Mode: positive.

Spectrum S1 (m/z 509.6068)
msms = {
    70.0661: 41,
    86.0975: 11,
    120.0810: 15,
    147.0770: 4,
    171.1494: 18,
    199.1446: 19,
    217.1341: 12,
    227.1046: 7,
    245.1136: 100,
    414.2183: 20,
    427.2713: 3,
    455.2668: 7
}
Low-mass fragments fit 171.1494 C9H19N2O+, 120.0810 C8H10N+, 70.0661 C4H8N+. Possible markers: 70.0661 (proline immonium). Retention 7.1 min.

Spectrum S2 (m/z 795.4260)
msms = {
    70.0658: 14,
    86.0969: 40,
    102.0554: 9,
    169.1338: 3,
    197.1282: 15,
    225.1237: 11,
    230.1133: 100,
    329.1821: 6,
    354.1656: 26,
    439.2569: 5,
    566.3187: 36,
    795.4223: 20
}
C36H59N8O12+; most likely C36H58N8O12 as [M+H]+. No structure assigned. Confidence 0.86. Retention 6.9 min.
Peaks:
- 795.4223 precursor
- 225.1237 C11H17N2O3+
- 197.1282 C10H17N2O2+
- 102.0554 C4H8NO2+
- 86.0969 C5H12N+
- 70.0658 C4H8N+

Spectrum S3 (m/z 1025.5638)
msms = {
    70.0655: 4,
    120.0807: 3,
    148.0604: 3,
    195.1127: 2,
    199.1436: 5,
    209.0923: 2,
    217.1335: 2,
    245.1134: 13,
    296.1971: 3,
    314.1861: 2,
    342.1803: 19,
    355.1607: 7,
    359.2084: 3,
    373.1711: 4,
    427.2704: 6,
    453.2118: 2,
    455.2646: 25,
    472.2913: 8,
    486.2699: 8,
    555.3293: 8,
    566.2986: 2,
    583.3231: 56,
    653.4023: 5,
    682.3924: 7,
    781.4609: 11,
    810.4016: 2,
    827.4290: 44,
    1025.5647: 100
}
Low-mass fragments fit 120.0807 C8H10N+, 70.0655 C4H8N+. Retention 7.2 min.

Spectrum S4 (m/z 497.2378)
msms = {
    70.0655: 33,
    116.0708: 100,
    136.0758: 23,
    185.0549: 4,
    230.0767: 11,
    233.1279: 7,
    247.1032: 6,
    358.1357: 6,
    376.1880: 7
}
Low-mass fragments fit 116.0708 C5H10NO2+, 70.0655 C4H8N+. Possible markers: 70.0655 (proline immonium). Retention 7.1 min.

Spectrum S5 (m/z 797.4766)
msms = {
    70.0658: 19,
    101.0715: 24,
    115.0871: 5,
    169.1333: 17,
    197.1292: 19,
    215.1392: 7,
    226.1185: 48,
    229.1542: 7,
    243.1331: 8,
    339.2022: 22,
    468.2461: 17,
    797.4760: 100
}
Best ion formula, uncertain: C37H65N8O11+. Confidence 0.59. Retention 7.0 min.
Peaks:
- 797.4760 precursor
- 243.1331 C11H19N2O4+
- 229.1542 C11H21N2O3+
- 226.1185 C10H16N3O3+
- 215.1392 C10H19N2O3+
- 197.1292 C10H17N2O2+
- 169.1333 C9H17N2O+
- 115.0871 C5H11N2O+
- 101.0715 C4H9N2O+
- 70.0658 C4H8N+

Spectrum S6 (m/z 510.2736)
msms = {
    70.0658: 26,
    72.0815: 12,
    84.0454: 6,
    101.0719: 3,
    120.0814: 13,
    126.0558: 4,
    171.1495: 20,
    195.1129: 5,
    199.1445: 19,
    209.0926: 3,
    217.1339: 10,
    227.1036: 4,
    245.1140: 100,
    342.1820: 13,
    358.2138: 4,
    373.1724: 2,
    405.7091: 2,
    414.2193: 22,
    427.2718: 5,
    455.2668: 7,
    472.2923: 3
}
Low-mass fragments fit 171.1495 C9H19N2O+, 120.0814 C8H10N+, 84.0454 C4H6NO+, 72.0815 C4H10N+, 70.0658 C4H8N+. Possible markers: 70.0658 (proline immonium). Retention 7.2 min.

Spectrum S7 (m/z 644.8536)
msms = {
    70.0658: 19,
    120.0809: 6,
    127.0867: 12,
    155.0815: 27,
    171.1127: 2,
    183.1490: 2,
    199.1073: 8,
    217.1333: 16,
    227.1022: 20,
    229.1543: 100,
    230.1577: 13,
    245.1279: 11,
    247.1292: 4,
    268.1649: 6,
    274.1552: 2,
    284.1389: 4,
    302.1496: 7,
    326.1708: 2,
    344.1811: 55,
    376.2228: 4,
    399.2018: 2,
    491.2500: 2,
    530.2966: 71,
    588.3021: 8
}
Low-mass fragments fit 120.0809 C8H10N+, 70.0658 C4H8N+. Possible markers: 70.0658 (proline immonium). Retention 6.8 min.

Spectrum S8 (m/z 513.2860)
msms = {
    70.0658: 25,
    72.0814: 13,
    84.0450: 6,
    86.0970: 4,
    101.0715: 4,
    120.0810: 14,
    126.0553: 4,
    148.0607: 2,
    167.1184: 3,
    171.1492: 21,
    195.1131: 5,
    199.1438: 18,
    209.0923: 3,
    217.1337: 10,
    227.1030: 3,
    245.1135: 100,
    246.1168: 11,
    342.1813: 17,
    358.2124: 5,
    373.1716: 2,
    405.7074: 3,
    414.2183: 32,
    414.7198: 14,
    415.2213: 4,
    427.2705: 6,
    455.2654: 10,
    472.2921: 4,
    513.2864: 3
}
Low-mass fragments fit 120.0810 C8H10N+, 84.0450 C4H6NO+, 72.0814 C4H10N+, 70.0658 C4H8N+. Possible markers: 70.0658 (proline immonium). Retention 7.2 min.

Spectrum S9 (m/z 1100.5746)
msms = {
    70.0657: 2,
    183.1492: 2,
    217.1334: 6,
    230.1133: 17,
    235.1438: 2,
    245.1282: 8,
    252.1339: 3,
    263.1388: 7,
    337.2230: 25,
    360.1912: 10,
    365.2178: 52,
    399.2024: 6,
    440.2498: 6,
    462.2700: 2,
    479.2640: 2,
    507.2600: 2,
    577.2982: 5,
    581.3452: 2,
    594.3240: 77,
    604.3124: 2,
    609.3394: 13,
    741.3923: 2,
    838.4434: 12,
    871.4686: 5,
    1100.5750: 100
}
Composition C55H78N11O13+; not identified further. Likely class: Carboxylic acids and derivatives. Confidence 0.98. Retention 7.3 min.
Peaks:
- 1100.5750 precursor
- 263.1388 C14H19N2O3+
- 245.1282 C14H17N2O2+
- 217.1334 C13H17N2O+

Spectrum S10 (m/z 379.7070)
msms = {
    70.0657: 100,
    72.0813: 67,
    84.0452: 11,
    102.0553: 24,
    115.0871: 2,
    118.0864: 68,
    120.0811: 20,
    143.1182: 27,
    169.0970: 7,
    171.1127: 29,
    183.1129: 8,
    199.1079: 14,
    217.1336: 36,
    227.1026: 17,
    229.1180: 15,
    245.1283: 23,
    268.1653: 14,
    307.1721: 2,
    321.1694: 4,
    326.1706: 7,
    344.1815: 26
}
Low-mass fragments fit 143.1182 C7H15N2O+, 120.0811 C8H10N+, 118.0864 C5H12NO2+, 102.0553 C4H8NO2+, 84.0452 C4H6NO+, 72.0813 C4H10N+, 70.0657 C4H8N+. Possible markers: 120.0811 (phenylalanine immonium), 70.0657 (proline immonium). Retention 6.8 min.

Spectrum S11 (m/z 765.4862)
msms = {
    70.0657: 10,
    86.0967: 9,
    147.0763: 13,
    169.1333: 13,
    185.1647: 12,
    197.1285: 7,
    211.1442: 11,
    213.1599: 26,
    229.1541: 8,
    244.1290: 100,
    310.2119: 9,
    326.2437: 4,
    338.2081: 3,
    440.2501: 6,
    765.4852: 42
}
C37H65N8O9+; most likely C37H64N8O9 as [M+H]+. No structure assigned. Confidence 0.76. Retention 6.8 min.
Peaks:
- 765.4852 precursor
- 440.2501 C20H34N5O6+
- 326.2437 C17H32N3O3+
- 310.2119 C16H28N3O3+
- 229.1541 C11H21N2O3+
- 213.1599 C11H21N2O2+
- 211.1442 C11H19N2O2+
- 197.1285 C10H17N2O2+
- 185.1647 C10H21N2O+
- 169.1333 C9H17N2O+
- 147.0763 C5H11N2O3+
- 86.0967 C5H12N+
- 70.0657 C4H8N+

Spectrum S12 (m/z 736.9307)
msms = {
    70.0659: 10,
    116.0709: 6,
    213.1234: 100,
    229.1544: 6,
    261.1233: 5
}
Low-mass fragments fit 116.0709 C5H10NO2+, 70.0659 C4H8N+. Retention 7.4 min.

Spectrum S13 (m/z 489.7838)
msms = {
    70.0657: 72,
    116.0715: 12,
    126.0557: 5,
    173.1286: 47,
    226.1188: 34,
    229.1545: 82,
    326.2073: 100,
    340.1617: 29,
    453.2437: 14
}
Low-mass fragments fit 126.0557 C6H8NO2+, 116.0715 C5H10NO2+, 70.0657 C4H8N+. Possible markers: 70.0657 (proline immonium). Retention 7.0 min.

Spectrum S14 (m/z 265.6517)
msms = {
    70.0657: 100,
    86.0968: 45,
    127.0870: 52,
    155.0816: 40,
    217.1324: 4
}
Unassigned. Retention 6.8 min.

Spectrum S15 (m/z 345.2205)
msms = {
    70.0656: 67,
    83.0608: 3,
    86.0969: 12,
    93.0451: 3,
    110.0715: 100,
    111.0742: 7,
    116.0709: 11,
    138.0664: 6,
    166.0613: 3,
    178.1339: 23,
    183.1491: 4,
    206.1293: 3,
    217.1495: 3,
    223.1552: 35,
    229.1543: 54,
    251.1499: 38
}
Tentative formulas, best first: C17H33N2O3S+ (72% of fragment height). Low-mass fragments fit 116.0709 C5H10NO2+, 86.0969 C5H12N+, 70.0656 C4H8N+. Possible markers: 70.0656 (proline immonium). Retention 7.0 min.

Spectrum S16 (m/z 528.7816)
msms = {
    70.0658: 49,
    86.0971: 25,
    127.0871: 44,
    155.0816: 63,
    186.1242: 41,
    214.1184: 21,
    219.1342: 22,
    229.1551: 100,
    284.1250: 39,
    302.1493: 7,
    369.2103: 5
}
Low-mass fragments fit 127.0871 C6H11N2O+, 86.0971 C5H12N+, 70.0658 C4H8N+. Possible markers: 86.0971 (leucine or isoleucine immonium), 70.0658 (proline immonium). Retention 7.1 min.

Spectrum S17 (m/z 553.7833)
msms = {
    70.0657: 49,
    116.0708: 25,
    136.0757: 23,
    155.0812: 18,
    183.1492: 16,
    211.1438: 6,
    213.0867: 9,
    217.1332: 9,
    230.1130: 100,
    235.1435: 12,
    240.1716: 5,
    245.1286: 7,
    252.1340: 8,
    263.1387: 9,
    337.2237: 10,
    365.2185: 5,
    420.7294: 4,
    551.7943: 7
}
Low-mass fragments fit 116.0708 C5H10NO2+, 70.0657 C4H8N+. Possible markers: 70.0657 (proline immonium). Retention 7.3 min.

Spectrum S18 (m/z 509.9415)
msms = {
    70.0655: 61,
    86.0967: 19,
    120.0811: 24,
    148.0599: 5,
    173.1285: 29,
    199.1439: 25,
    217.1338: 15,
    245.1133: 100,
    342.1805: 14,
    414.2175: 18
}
Low-mass fragments fit 120.0811 C8H10N+, 86.0967 C5H12N+, 70.0655 C4H8N+. Possible markers: 120.0811 (phenylalanine immonium), 86.0967 (leucine or isoleucine immonium), 70.0655 (proline immonium). Retention 7.1 min.

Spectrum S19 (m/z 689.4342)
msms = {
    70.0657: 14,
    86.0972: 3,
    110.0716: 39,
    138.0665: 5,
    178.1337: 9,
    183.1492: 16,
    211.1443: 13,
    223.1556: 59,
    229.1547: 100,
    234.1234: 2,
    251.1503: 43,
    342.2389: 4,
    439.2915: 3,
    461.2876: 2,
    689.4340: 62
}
[M+H]+ of C34H56N8O7; a weak lead is CC(C)CC(NC(=O)C1CCCN1C(=O)C(CC(C)C)NC(=O)C1CCCN1C(=O)C(CC(C)C)NC(=O)C(N)Cc1cnc[nH]1)C(=O)O or something close to it. Confidence 0.51. Retention 7.0 min.
Peaks:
- 689.4340 precursor
- 229.1547 C11H21N2O3+
- 223.1556 C11H19N4O+
- 211.1443 C11H19N2O2+
- 183.1492 C10H19N2O+
- 178.1337 C10H16N3+
- 138.0665 C6H8N3O+
- 110.0716 C5H8N3+
- 70.0657 C4H8N+
Possible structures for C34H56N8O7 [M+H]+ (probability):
- CC(C)CC(NC(=O)C1CCCN1C(=O)C(CC(C)C)NC(=O)C1CCCN1C(=O)C(CC(C)C)NC(=O)C(N)Cc1cnc[nH]1)C(=O)O, p=31%
- CC(C)CC(N)C(=O)NC(Cc1cnc[nH]1)C(=O)NC(CC(C)C)C(=O)N1CCCC1C(=O)NC(CC(C)C)C(=O)N1CCCC1C(=O)O, p=4%
- none of these, p=65%

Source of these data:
Acquired on: impact II
Medium: seawater medium A
Run type: medium control
Dataset: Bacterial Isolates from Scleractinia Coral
